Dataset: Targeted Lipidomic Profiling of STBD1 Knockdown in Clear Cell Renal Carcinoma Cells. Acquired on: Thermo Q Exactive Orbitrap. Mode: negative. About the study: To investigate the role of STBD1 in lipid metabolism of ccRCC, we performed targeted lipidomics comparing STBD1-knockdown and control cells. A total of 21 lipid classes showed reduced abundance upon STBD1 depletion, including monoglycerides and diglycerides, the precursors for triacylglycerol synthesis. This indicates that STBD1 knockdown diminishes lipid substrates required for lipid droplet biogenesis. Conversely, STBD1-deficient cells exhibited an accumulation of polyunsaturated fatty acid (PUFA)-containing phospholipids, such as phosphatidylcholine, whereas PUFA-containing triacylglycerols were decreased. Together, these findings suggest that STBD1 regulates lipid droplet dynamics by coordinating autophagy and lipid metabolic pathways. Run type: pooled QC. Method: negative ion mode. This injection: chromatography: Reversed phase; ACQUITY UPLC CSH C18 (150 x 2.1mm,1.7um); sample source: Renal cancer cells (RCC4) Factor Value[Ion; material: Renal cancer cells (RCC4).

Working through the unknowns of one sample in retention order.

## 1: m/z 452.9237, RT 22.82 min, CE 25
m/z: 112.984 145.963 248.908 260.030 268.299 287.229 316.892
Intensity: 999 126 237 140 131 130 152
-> Likely inorganic or metal-containing ion.

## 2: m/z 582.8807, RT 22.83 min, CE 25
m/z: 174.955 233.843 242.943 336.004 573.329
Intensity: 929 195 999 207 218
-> Likely inorganic or metal-containing ion.

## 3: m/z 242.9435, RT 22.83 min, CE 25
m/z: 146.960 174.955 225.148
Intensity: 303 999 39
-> Likely inorganic or metal-containing ion. A better scan would help confirm this. The spectrum may be mixed.

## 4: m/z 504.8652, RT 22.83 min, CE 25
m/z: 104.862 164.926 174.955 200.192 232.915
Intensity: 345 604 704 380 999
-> Likely inorganic or metal-containing ion.

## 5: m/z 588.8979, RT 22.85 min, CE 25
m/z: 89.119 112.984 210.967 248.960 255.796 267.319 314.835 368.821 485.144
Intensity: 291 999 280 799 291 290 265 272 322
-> Likely inorganic or metal-containing ion.

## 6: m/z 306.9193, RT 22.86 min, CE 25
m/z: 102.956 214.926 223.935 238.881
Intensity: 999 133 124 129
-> Likely inorganic or metal-containing ion. A better scan would help confirm this.

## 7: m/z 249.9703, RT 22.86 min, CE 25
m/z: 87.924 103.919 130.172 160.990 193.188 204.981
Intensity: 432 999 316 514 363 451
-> Likely inorganic or metal-containing ion. A better scan would help confirm this. The spectrum may be mixed.

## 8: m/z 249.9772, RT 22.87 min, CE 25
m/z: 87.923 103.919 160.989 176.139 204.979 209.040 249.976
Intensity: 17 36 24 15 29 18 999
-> Likely inorganic or metal-containing ion. A better scan would help confirm this.
